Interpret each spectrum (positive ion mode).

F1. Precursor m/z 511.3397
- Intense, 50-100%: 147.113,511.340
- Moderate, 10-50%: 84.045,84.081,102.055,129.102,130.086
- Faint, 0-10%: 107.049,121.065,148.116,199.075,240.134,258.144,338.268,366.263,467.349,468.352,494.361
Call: Small ions: 147.113 C6H15N2O2+, 130.086 C6H12NO2+, 84.081 C5H10N+. Often a marker: 84.081 (lysine or pipecolate immonium); isomers are possible. It comes off at 4.6 min.

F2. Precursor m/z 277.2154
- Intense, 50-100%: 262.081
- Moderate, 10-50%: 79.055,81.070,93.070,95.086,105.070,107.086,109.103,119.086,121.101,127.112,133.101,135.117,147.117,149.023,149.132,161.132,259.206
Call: Losses from the precursor: H2O to 259.206. Small ions: 95.086 C7H11+, 93.070 C7H9+, 81.070 C6H9+. It comes off at 4.9 min.

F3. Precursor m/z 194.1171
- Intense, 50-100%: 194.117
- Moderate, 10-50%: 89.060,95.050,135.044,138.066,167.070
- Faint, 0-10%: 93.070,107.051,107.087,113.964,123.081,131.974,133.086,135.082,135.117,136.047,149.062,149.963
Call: Ion formula C11H16NO2+; adduct and structure open. A better scan would help confirm this. (p = 0.96). It comes off at 4.8 min.

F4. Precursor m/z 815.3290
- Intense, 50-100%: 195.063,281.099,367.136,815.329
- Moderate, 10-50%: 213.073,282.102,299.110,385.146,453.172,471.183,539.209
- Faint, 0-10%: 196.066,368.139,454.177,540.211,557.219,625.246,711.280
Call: Likely CC(O)CC(=O)OC(C)CC(=O)OC(C)CC(=O)OC(C)CC(=O)OC(C)CC(=O)OC(C)CC(=O)OC(C)CC(=O)OC(C)CC(=O)OC(C)CC(=O)O (C36H56O19, [M+Na]+). Likely class: Carboxylic acids and derivatives. (p = 0.78). It comes off at 4.9 min.
Ranked candidates for C36H56O19 [M+Na]+: CC(O)CC(=O)OC(C)CC(=O)OC(C)CC(=O)OC(C)CC(=O)OC(C)CC(=O)OC(C)CC(=O)OC(C)CC(=O)OC(C)CC(=O)OC(C)CC(=O)O 78%; something else 22%

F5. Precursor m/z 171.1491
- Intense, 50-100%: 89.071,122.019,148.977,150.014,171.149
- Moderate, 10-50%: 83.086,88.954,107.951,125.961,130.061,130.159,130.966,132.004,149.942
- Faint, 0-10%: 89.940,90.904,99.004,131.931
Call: Ion formula probably C9H19N2O+. This spectrum alone may not be enough to confirm it. Much of the strong signal is not assigned to this ion. It comes off at 4.6 min.

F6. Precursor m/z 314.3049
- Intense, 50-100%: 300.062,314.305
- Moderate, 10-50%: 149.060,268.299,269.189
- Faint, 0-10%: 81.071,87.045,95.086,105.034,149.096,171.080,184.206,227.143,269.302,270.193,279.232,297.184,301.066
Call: Fragment formulas: 268.299 C18H38N+, 95.086 C7H11+. Ion formula probably C19H40NO2+. It comes off at 4.6 min.

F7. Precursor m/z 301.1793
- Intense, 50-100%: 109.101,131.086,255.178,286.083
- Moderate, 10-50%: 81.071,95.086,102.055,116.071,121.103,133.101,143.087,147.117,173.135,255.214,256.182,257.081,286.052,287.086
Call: Ion formula probably C19H25O3+. It comes off at 4.8 min.

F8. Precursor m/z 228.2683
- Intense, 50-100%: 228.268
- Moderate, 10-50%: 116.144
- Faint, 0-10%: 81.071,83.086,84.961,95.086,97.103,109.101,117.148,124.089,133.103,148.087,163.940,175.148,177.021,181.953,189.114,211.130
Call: Ion formula C15H34N+; adduct and structure open. Likely class: Organonitrogen compounds. A better scan would help confirm this. (p = 0.95). It comes off at 4.6 min.

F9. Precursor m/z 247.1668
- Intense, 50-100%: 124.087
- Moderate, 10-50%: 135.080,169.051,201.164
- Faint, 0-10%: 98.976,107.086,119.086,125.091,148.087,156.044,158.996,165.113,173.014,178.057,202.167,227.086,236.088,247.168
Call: Possibly a dimer of the ion at 124.087. Small ions: 124.087 C6H10N3+, 107.086 C8H11+. It comes off at 4.8 min.

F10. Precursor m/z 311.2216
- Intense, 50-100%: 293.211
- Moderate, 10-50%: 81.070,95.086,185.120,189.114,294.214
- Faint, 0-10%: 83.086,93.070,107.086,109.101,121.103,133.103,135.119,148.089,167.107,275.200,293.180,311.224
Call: C18H31O4+; most likely C18H30O4 as [M+H]+. No structure assigned. (p = 0.76). It comes off at 4.6 min.

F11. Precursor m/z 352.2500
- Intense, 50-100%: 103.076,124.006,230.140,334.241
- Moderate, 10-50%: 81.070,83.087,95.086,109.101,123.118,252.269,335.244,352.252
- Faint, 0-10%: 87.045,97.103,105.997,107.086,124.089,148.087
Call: Ion formula probably C17H38NO4S+. A better scan would help confirm this. (p = 0.59). It comes off at 4.9 min.
Ranked candidates for C17H37NO4S [M+H]+: Capnine, CC(C)CCCCCCCCCCCC(O)C(N)CS(=O)(=O)O 20%; CCCCCCCCCCCCCCC(O)C(N)CS(=O)(=O)O (in silico) 4%; something else 76%

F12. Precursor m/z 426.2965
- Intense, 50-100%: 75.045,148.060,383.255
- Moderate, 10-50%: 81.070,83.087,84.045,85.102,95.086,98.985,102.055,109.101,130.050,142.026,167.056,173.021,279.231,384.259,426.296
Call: Likely the lipid LPE O-15:0 (C20H44NO6P, [M+H]+). (p = 0.82). It comes off at 5.0 min.

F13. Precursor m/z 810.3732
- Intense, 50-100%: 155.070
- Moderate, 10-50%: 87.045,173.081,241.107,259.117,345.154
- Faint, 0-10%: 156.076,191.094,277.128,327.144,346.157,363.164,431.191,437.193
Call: Likely CC(O)CC(=O)OC(C)CC(=O)OC(C)CC(=O)OC(C)CC(=O)OC(C)CC(=O)OC(C)CC(=O)OC(C)CC(=O)OC(C)CC(=O)OC(C)CC(=O)O (C36H56O19, [M+NH4]+). Likely class: Carboxylic acids and derivatives. (p = 0.75). It comes off at 4.9 min.
Ranked candidates for C36H56O19 [M+NH4]+: CC(O)CC(=O)OC(C)CC(=O)OC(C)CC(=O)OC(C)CC(=O)OC(C)CC(=O)OC(C)CC(=O)OC(C)CC(=O)OC(C)CC(=O)OC(C)CC(=O)O 75%; something else 25%

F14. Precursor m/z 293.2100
- Intense, 50-100%: 81.070,85.029,95.050,95.086,163.112,209.117,221.117,277.216
- Moderate, 10-50%: 83.086,93.070,101.025,107.086,109.102,121.101,133.101,149.096,151.112,175.114
Call: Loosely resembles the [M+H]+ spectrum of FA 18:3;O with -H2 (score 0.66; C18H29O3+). Ranked ion formulas (unconfirmed): C18H29O3+ (score 0.86, explains 88%). Small ions: 95.050 C6H7O+, 85.029 C4H5O2+, 81.070 C6H9+. It comes off at 4.8 min.

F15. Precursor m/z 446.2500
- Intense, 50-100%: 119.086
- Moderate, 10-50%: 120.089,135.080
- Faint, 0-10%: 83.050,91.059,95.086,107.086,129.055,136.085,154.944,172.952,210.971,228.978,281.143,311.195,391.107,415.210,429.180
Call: C23H37NNaO6+; most likely C23H37NO6 as [M+Na]+. No structure assigned. Likely class: Carboxylic acids and derivatives. Another ion of the same compound would help confirm this. (p = 0.78). It comes off at 4.9 min.

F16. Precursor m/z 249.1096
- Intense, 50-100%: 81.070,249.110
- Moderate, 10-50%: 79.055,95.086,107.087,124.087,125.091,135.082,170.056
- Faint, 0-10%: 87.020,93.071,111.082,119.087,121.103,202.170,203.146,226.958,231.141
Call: Ion formula probably C12H18NaO4+. This spectrum alone may not be enough to confirm it. (p = 0.76). It comes off at 4.8 min.

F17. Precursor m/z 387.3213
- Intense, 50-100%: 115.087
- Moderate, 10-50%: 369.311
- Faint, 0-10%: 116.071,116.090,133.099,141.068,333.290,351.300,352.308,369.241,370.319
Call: Tentatively 3-hydroxyhexadecanoyl ornithine, CCCCCCCCCCCCCC(O)CC(=O)NC(CCCN)C(=O)O or a related isomer (C21H42N2O4, [M+H]+). Likely class: Carboxylic acids and derivatives. (p = 0.62). It comes off at 4.7 min.
Ranked candidates for C21H42N2O4 [M+H]+: 3-hydroxyhexadecanoyl ornithine, CCCCCCCCCCCCCC(O)CC(=O)NC(CCCN)C(=O)O 62%; something else 38%

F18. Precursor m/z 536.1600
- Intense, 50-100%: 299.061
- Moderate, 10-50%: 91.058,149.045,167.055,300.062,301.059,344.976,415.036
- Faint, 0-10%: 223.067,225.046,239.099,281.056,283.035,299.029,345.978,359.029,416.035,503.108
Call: Likely siloxane background ion. (p = 0.95). It comes off at 4.8 min.

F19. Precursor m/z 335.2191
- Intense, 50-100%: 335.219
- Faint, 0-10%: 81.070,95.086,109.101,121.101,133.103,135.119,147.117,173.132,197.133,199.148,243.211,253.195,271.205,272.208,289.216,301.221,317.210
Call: Ion formula C18H32NaO4+; adduct and structure open. A better scan would help confirm this. It comes off at 4.9 min.

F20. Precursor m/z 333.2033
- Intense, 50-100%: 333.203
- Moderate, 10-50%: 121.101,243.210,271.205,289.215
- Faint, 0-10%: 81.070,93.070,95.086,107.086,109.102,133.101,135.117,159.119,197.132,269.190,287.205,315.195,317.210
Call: Ion formula C18H30NaO4+; adduct and structure open. A better scan would help confirm this. It comes off at 4.6 min.

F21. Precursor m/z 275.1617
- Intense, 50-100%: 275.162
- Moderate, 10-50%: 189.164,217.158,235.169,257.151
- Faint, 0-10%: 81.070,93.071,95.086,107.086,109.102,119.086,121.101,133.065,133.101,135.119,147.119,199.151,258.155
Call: C15H24NaO3+; most likely C15H24O3 as [M+Na]+. No structure assigned. (p = 0.74). It comes off at 4.7 min.

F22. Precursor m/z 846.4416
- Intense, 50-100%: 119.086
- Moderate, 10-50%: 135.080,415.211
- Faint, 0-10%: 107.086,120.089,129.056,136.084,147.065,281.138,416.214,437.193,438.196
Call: Small ions: 135.080 C9H11O+, 119.086 C9H11+, 107.086 C8H11+. It comes off at 4.8 min.

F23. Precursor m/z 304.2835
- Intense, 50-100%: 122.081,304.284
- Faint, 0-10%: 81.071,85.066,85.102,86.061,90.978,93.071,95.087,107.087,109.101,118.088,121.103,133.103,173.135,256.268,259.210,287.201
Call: Ion formula probably C17H38NO3+. A better scan would help confirm this. (p = 0.87). It comes off at 4.6 min.

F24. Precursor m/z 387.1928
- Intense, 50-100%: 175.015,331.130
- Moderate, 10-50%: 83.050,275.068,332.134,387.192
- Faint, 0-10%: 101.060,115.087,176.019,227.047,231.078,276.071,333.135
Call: Ion formula probably C21H27N2O5+. A better scan would help confirm this. (p = 0.69). It comes off at 4.8 min.

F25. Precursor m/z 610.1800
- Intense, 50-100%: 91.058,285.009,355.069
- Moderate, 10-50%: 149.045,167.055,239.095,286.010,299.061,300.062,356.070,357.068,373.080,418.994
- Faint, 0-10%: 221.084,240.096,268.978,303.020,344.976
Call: Likely siloxane background ion. (p = 0.95). It comes off at 4.9 min.

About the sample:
Source given for the study: Homo sapiens
MS platform: Q Exactive
Preparation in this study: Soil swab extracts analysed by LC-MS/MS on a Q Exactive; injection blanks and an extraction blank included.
Setting: pine forest
Health: pre rupture
Time: 4 days since placement
Material: soil beneath corpse left hip
Treatment: corpse decomposition
Title: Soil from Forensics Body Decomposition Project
